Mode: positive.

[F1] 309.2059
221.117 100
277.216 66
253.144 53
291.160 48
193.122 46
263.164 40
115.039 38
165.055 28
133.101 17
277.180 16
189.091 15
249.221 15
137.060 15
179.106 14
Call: Likely formula C18H28O4 ([M+H]+, ion C18H29O4+). (p = 0.85). Elutes at 10.7 min.
Candidates for C18H28O4 [M+H]+, with the chance of each: 5-O-Methylembelin, CCCCCCCCCCCC1=C(O)C(=O)C=C(OC)C1=O, p=16%; 3,6-dibutyl-4,5-diethoxycyclohexa-3,5-diene-1,2-dione, CCCCC1=C(OCC)C(OCC)=C(CCCC)C(=O)C1=O, p=3%; CCOC1=C(CC(C)C)C(=O)C(=O)C(CC(C)C)=C1OCC, p=3%; not listed, p=78%
Annotated peaks: 115.039 C5H7O3+ (C13H22O lost); 133.101 C10H13+ (C8H16O4 lost); 137.060 C8H9O2+ (C10H20O2 lost); 165.055 C9H9O3+ (C9H20O lost); 179.106 C11H15O2+ (C7H14O2 lost); 193.122 C12H17O2+ (C6H12O2 lost); 221.117 C13H17O3+ (C5H12O lost); 253.144 C14H21O4+ (C4H8 lost); 263.164 C16H23O3+ (C2H6O lost); 277.180 C17H25O3+ (CH4O lost)

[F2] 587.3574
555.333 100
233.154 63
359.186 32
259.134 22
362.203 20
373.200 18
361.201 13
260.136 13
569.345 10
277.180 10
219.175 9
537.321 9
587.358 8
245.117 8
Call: Tentative composition C32H52NaO8+. Another ion of the same compound would help confirm this. (p = 0.72). Elutes at 10.8 min.
Annotated peaks: 219.175 C15H23O+; 233.154 C15H21O2+; 245.117 C15H17O3+; 259.134 C16H19O3+; 277.180 C17H25O3+; 359.186 C21H27O5+; 361.201 C21H29O5+; 373.200 C22H29O5+; 569.345 C32H50NaO7+ (H2O lost); 587.358 C32H52NaO8+ precursor

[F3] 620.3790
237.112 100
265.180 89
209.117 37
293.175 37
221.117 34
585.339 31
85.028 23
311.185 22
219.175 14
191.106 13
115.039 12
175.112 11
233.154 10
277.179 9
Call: Tentative composition C34H54NO9+. (p = 0.55). Elutes at 10.8 min.
Annotated peaks: 85.028 C4H5O2+; 115.039 C5H7O3+; 175.112 C12H15O+; 191.106 C12H15O2+; 209.117 C12H17O3+; 219.175 C15H23O+; 221.117 C13H17O3+; 233.154 C15H21O2+; 237.112 C13H17O4+; 265.180 C16H25O3+; 277.179 C17H25O3+; 293.175 C17H25O4+; 311.185 C17H27O5+

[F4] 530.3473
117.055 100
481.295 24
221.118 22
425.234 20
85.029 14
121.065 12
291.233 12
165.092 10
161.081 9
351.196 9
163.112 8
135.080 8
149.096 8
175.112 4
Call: Tentative composition C31H48NO6+. (p = 0.57). Elutes at 10.8 min.
Annotated peaks: 85.029 C4H5O2+; 117.055 C5H9O3+; 121.065 C8H9O+; 135.080 C9H11O+; 149.096 C10H13O+; 161.081 C7H13O4+; 163.112 C11H15O+; 165.092 C10H13O2+; 175.112 C12H15O+; 221.118 C13H17O3+; 481.295 C30H41O5+ (CH7NO lost)

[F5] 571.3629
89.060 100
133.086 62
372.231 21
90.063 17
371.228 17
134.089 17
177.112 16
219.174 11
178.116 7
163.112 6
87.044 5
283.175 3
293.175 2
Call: Likely formula C34H50O7 ([M+H]+, ion C34H51O7+). (p = 0.83). Elutes at 10.9 min.
Annotated peaks: 87.044 C4H7O2+; 163.112 C11H15O+; 219.174 C15H23O+

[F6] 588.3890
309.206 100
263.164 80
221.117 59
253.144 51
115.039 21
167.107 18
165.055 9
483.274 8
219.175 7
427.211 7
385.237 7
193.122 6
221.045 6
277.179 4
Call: Likely formula C34H50O7 ([M+NH4]+, ion C34H54NO7+). (p = 0.73). Elutes at 10.9 min.
Annotated peaks: 115.039 C5H7O3+; 165.055 C9H9O3+; 167.107 C10H15O2+; 193.122 C12H17O2+; 219.175 C15H23O+; 221.045 C11H9O5+; 221.117 C13H17O3+; 253.144 C14H21O4+; 263.164 C16H23O3+; 277.179 C17H25O3+; 309.206 C18H29O4+; 385.237 C24H33O4+

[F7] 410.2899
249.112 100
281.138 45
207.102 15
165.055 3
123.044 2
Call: Tentative composition C23H40NO5+. This scan alone may not settle the call. Some main peaks are unassigned, so the spectrum may be mixed. Elutes at 10.9 min.

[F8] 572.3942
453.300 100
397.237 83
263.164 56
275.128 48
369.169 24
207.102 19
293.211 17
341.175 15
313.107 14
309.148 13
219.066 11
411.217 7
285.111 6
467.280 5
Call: Likely formula C34H50O6 ([M+NH4]+, ion C34H54NO6+). (p = 0.82). Elutes at 10.9 min.
Annotated peaks: 207.102 C12H15O3+; 219.066 C12H11O4+; 263.164 C16H23O3+; 275.128 C16H19O4+; 285.111 C17H17O4+; 293.211 C18H29O3+; 309.148 C20H21O3+; 313.107 C18H17O5+; 341.175 C21H25O4+; 397.237 C25H33O4+ (C9H21NO2 lost); 453.300 C29H41O4+ (C5H13NO2 lost)

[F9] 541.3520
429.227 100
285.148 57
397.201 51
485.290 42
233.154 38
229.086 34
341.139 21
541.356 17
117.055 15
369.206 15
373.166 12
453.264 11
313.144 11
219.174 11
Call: Likely formula C33H48O6 ([M+H]+, ion C33H49O6+). (p = 0.72). Elutes at 10.9 min.
Annotated peaks: 117.055 C5H9O3+; 219.174 C15H23O+; 229.086 C14H13O3+; 233.154 C15H21O2+; 285.148 C18H21O3+; 313.144 C19H21O4+; 341.139 C20H21O5+; 369.206 C23H29O4+ (C10H20O2 lost); 373.166 C21H25O6+ (C12H24 lost); 397.201 C24H29O5+ (C9H20O lost); 429.227 C25H33O6+ (C8H16 lost); 453.264 C28H37O5+ (C5H12O lost); 485.290 C29H41O6+ (C4H8 lost); 541.356 C33H49O6+ precursor

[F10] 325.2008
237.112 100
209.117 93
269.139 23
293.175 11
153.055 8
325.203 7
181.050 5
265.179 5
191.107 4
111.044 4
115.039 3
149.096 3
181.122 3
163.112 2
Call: Likely formula C18H28O5 ([M+H]+, ion C18H29O5+). (p = 0.84). Elutes at 11.0 min.
Annotated peaks: 153.055 C8H9O3+ (C10H20O2 lost); 181.050 C9H9O4+ (C9H20O lost); 191.107 C12H15O2+ (C6H14O3 lost); 209.117 C12H17O3+ (C6H12O2 lost); 237.112 C13H17O4+ (C5H12O lost); 265.179 C16H25O3+ (C2H4O2 lost); 269.139 C14H21O5+ (C4H8 lost); 293.175 C17H25O4+ (CH4O lost); 325.203 C18H29O5+ precursor

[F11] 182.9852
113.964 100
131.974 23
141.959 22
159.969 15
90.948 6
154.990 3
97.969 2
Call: Likely inorganic or metal-containing ion. (p = 0.80). Elutes at 11.5 min.

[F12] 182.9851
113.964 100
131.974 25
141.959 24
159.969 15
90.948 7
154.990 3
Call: Likely inorganic or metal-containing ion. (p = 0.80). Elutes at 11.6 min.

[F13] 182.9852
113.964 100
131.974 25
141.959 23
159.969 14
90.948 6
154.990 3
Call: Likely inorganic or metal-containing ion. (p = 0.80). Elutes at 11.7 min.

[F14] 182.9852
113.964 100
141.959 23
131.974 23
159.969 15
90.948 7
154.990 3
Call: Likely inorganic or metal-containing ion. (p = 0.80). Elutes at 11.8 min.

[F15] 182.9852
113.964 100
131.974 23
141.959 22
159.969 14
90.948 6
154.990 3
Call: Likely inorganic or metal-containing ion. (p = 0.80). Elutes at 12.0 min.

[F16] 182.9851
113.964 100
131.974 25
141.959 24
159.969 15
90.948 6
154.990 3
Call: Likely inorganic or metal-containing ion. (p = 0.80). Elutes at 12.1 min.

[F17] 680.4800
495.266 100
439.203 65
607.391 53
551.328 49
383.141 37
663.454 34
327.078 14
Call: Likely Tris(2,4-di-tert-butylphenyl)phosphate, CC(C)(C)c1ccc(OP(=O)(Oc2ccc(C(C)(C)C)cc2C(C)(C)C)Oc2ccc(C(C)(C)C)cc2C(C)(C)C)c(C(C)(C)C)c1 (C42H63O4P, [M+NH4]+). (p = 0.84). Elutes at 12.1 min.
Candidates for C42H63O4P [M+NH4]+, with the chance of each: Tris(2,4-di-tert-butylphenyl)phosphate, CC(C)(C)c1ccc(OP(=O)(Oc2ccc(C(C)(C)C)cc2C(C)(C)C)Oc2ccc(C(C)(C)C)cc2C(C)(C)C)c(C(C)(C)C)c1, p=84%; not listed, p=16%
Annotated peaks: 327.078 C18H16O4P+; 383.141 C22H24O4P+; 439.203 C26H32O4P+; 495.266 C30H40O4P+ (C12H27N lost); 551.328 C34H48O4P+ (C8H19N lost); 607.391 C38H56O4P+ (C4H11N lost); 663.454 C42H64O4P+ (NH3 lost)

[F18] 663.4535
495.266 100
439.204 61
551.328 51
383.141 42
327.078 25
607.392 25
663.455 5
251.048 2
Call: Likely Tris(2,4-di-tert-butylphenyl)phosphate, CC(C)(C)c1ccc(OP(=O)(Oc2ccc(C(C)(C)C)cc2C(C)(C)C)Oc2ccc(C(C)(C)C)cc2C(C)(C)C)c(C(C)(C)C)c1 (C42H63O4P, [M+H]+). (p = 0.77). Elutes at 12.2 min.
Candidates for C42H63O4P [M+H]+, with the chance of each: Tris(2,4-di-tert-butylphenyl)phosphate, CC(C)(C)c1ccc(OP(=O)(Oc2ccc(C(C)(C)C)cc2C(C)(C)C)Oc2ccc(C(C)(C)C)cc2C(C)(C)C)c(C(C)(C)C)c1, p=77%; tris(3,5-ditert-butylphenyl) phosphate, CC(C)(C)c1cc(OP(=O)(Oc2cc(C(C)(C)C)cc(C(C)(C)C)c2)Oc2cc(C(C)(C)C)cc(C(C)(C)C)c2)cc(C(C)(C)C)c1, p=4%; not listed, p=19%
Annotated peaks: 327.078 C18H16O4P+; 383.141 C22H24O4P+; 439.204 C26H32O4P+; 495.266 C30H40O4P+ (C12H24 lost); 551.328 C34H48O4P+ (C8H16 lost); 607.392 C38H56O4P+ (C4H8 lost); 663.455 C42H64O4P+ precursor

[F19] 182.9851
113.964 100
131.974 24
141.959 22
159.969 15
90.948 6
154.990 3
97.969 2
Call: Likely inorganic or metal-containing ion. (p = 0.80). Elutes at 12.2 min.

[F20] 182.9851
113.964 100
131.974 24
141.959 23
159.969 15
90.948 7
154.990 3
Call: Likely inorganic or metal-containing ion. (p = 0.80). Elutes at 12.2 min.

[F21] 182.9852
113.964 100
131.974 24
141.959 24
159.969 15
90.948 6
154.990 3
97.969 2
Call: Likely inorganic or metal-containing ion. (p = 0.80). Elutes at 12.3 min.

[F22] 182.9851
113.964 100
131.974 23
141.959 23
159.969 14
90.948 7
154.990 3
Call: Likely inorganic or metal-containing ion. (p = 0.80). Elutes at 12.4 min.

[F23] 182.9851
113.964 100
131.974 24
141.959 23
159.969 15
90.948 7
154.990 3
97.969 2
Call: Likely inorganic or metal-containing ion. (p = 0.80). Elutes at 12.5 min.

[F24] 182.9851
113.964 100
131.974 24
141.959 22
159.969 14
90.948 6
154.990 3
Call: Likely inorganic or metal-containing ion. (p = 0.80). Elutes at 12.6 min.

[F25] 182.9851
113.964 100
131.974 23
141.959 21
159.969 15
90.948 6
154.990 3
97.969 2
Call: Likely inorganic or metal-containing ion. (p = 0.80). Elutes at 12.8 min.

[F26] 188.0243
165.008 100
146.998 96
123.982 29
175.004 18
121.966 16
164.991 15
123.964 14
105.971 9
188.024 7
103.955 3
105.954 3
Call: Likely iron adduct ion: FeC5H12N2O2+. (p = 0.81). Elutes at 12.9 min.

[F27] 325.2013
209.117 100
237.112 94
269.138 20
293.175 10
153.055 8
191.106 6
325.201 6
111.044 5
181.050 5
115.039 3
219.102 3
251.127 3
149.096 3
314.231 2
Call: Likely formula C18H28O5 ([M+H]+, ion C18H29O5+). (p = 0.84). Elutes at 13.1 min.
Annotated peaks: 111.044 C6H7O2+; 153.055 C8H9O3+ (C10H20O2 lost); 181.050 C9H9O4+ (C9H20O lost); 191.106 C12H15O2+ (C6H14O3 lost); 209.117 C12H17O3+ (C6H12O2 lost); 237.112 C13H17O4+ (C5H12O lost); 269.138 C14H21O5+ (C4H8 lost); 293.175 C17H25O4+ (CH4O lost); 325.201 C18H29O5+ precursor

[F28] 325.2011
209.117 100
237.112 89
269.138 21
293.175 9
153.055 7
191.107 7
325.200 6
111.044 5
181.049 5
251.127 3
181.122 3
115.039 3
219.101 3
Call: Likely formula C18H28O5 ([M+H]+, ion C18H29O5+). (p = 0.84). Elutes at 13.2 min.
Annotated peaks: 111.044 C6H7O2+; 153.055 C8H9O3+ (C10H20O2 lost); 181.049 C9H9O4+ (C9H20O lost); 191.107 C12H15O2+ (C6H14O3 lost); 209.117 C12H17O3+ (C6H12O2 lost); 237.112 C13H17O4+ (C5H12O lost); 269.138 C14H21O5+ (C4H8 lost); 293.175 C17H25O4+ (CH4O lost); 325.200 C18H29O5+ precursor

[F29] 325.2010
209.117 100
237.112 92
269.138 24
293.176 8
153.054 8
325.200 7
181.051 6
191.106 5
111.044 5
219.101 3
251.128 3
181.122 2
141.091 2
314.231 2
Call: Likely formula C18H28O5 ([M+H]+, ion C18H29O5+). (p = 0.84). Elutes at 13.3 min.
Annotated peaks: 111.044 C6H7O2+; 153.054 C8H9O3+ (C10H20O2 lost); 181.051 C9H9O4+ (C9H20O lost); 191.106 C12H15O2+ (C6H14O3 lost); 209.117 C12H17O3+ (C6H12O2 lost); 237.112 C13H17O4+ (C5H12O lost); 269.138 C14H21O5+ (C4H8 lost); 293.176 C17H25O4+ (CH4O lost); 325.200 C18H29O5+ precursor

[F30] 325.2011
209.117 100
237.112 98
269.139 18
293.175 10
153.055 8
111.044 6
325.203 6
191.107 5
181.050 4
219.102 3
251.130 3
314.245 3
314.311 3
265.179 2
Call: Likely formula C18H28O5 ([M+H]+, ion C18H29O5+). (p = 0.84). Elutes at 13.4 min.
Annotated peaks: 111.044 C6H7O2+; 153.055 C8H9O3+ (C10H20O2 lost); 181.050 C9H9O4+ (C9H20O lost); 191.107 C12H15O2+ (C6H14O3 lost); 209.117 C12H17O3+ (C6H12O2 lost); 237.112 C13H17O4+ (C5H12O lost); 269.139 C14H21O5+ (C4H8 lost); 293.175 C17H25O4+ (CH4O lost); 325.203 C18H29O5+ precursor

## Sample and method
Source given for the study: Ocean Environmental Samples
Mass spectrometer: Q Exactive
Sample: method: Q Exactive LC-MS
Data set: 220420 PlumesBlooms EnvMetabOrbi
Accession: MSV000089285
